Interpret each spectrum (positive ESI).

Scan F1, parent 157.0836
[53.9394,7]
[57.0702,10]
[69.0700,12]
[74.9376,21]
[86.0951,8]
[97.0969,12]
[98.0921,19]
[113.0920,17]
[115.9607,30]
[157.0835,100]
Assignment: Unassigned. RT = 7.5 min

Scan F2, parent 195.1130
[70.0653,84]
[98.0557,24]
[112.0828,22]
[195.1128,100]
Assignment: [M+H]+ of C10H14N2O2; a weak lead is O=C1C2CCCN2C(=O)C2CCCN12 or something close to it. Class: Carboxylic acids and derivatives. RT = 7.5 min.
Peak formulas, by exact mass: 195.1128 precursor; 70.0653 C4H8N+
Candidates for C10H14N2O2 [M+H]+, with the chance of each: O=C1C2CCCN2C(=O)C2CCCN12 (0.52); none of these (0.48)

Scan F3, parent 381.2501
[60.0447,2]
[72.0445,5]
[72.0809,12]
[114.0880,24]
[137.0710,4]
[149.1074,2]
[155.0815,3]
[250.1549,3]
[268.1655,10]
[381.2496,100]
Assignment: By mass alone: 72.0809 C4H10N+, 72.0445 C3H6NO+. RT = 7.5 min

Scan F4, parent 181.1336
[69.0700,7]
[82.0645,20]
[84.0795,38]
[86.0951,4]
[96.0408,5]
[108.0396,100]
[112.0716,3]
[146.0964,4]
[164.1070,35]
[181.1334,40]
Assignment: Ion formula C10H17N2O+; adduct and structure open. This scan alone may not settle the call. RT = 7.5 min

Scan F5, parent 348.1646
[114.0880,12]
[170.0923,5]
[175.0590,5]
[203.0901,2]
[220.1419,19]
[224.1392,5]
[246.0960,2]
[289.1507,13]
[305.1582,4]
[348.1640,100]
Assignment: Ion C14H23N5NaO4+, likely [M+Na]+ of C14H23N5O4; structure open. This ion alone may not settle the call. RT = 7.6 min.
Peak formulas, by exact mass: 348.1640 precursor; 305.1582 C13H22N4NaO3+ loss of HNCO; 246.0960 C9H13N5NaO2+; 224.1392 C11H18N3O2+; 220.1419 C10H19N3NaO+; 203.0901 C8H12N4NaO+; 175.0590 C6H8N4NaO+; 170.0923 C7H12N3O2+

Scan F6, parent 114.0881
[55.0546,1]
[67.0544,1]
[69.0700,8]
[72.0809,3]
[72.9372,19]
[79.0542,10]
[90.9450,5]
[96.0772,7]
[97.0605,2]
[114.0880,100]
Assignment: Mass differences fit NH3 to 97.0605, H2O to 96.0772. RT = 7.6 min

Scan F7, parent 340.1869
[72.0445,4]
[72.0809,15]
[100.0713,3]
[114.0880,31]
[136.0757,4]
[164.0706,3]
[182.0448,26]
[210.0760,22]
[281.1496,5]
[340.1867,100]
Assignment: Tentative composition C16H26N3O5+. RT = 7.6 min.
Peak formulas, by exact mass: 340.1867 precursor; 210.0760 C10H12NO4+; 182.0448 C8H8NO4+; 164.0706 C9H10NO2+; 136.0757 C8H10NO+; 72.0809 C4H10N+; 72.0445 C3H6NO+

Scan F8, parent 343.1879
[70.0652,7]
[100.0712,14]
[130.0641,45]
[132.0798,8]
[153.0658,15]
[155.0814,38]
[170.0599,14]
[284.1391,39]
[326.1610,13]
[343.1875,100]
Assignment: [M+H]+ of C17H22N6O2; a weak lead is NC(N)=NCCCC1NC(=O)C(Cc2c[nH]c3ccccc23)NC1=O or something close to it. Class: Indoles and derivatives. RT = 7.6 min.
Peak formulas, by exact mass: 343.1875 precursor; 326.1610 C17H20N5O2+ loss of NH3; 284.1391 C16H18N3O2+ loss of CH5N3; 170.0599 C11H8NO+; 155.0814 C7H11N2O2+; 153.0658 C7H9N2O2+; 132.0798 C9H10N+; 130.0641 C9H8N+; 70.0652 C4H8N+
Candidates for C17H22N6O2 [M+H]+, with the chance of each: NC(N)=NCCCC1NC(=O)C(Cc2c[nH]c3ccccc23)NC1=O (0.59); none of these (0.41)

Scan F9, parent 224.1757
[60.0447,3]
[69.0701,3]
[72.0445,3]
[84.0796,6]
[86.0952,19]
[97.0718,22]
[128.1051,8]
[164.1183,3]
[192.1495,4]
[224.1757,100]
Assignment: Tentative composition C12H22N3O+. This ion alone may not settle the call. RT = 7.6 min.
Peak formulas, by exact mass: 224.1757 precursor; 192.1495 C11H18N3+ loss of CH4O; 164.1183 C9H14N3+ loss of C3H8O; 86.0952 C5H12N+; 84.0796 C5H10N+; 72.0445 C3H6NO+; 69.0701 C5H9+; 60.0447 C2H6NO+

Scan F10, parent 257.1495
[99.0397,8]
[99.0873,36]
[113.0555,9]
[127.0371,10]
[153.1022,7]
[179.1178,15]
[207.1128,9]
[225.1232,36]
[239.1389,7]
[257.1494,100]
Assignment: Ion formula C12H21N2O4+; adduct and structure open. RT = 7.6 min.
Peak formulas, by exact mass: 257.1494 precursor; 239.1389 C12H19N2O3+ loss of H2O; 225.1232 C11H17N2O3+ loss of CH4O; 207.1128 C11H15N2O2+ loss of CH6O2; 179.1178 C10H15N2O+ loss of C2H6O3; 153.1022 C8H13N2O+

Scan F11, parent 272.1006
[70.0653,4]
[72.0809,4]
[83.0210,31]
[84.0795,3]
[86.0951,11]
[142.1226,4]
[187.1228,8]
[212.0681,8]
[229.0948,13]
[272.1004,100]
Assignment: Ion C12H15N3NaO3+, likely [M+Na]+ of C12H15N3O3; structure open. RT = 7.6 min.
Peak formulas, by exact mass: 272.1004 precursor; 229.0948 C11H14N2NaO2+ loss of HNCO; 212.0681 C11H11NNaO2+ loss of CH4N2O; 86.0951 C5H12N+; 84.0795 C5H10N+; 72.0809 C4H10N+; 70.0653 C4H8N+

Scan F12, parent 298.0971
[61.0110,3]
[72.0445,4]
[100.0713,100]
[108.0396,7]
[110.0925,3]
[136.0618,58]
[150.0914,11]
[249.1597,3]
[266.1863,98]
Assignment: Ion formula C11H16N5O3S+; adduct and structure open. This scan alone may not settle the call. Much of the strong signal is not assigned to this ion. RT = 7.7 min

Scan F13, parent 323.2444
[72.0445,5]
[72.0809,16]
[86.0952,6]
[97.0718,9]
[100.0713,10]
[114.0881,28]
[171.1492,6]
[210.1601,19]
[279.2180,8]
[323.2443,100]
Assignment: By mass alone: 72.0809 C4H10N+, 72.0445 C3H6NO+. RT = 7.7 min

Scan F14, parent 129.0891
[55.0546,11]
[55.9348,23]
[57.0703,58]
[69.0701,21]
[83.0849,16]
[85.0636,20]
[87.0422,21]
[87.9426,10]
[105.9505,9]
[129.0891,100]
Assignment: Mass differences fit C3H6 to 87.0422. By mass alone: 83.0849 C6H11+. RT = 7.7 min

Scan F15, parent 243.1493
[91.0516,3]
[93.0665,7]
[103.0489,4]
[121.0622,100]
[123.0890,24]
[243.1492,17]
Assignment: Tentative composition C15H19N2O+. This spectrum alone may not be enough to confirm it. Much of the strong signal is not assigned to this ion. RT = 7.7 min

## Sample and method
Organism or sample type: Caenorhabditis elegans
Instrument: Q Exactive HF
Material: spent medium (exo-metabolome)
Method: positive ion mode
Genotype: cest-33 mutant
Data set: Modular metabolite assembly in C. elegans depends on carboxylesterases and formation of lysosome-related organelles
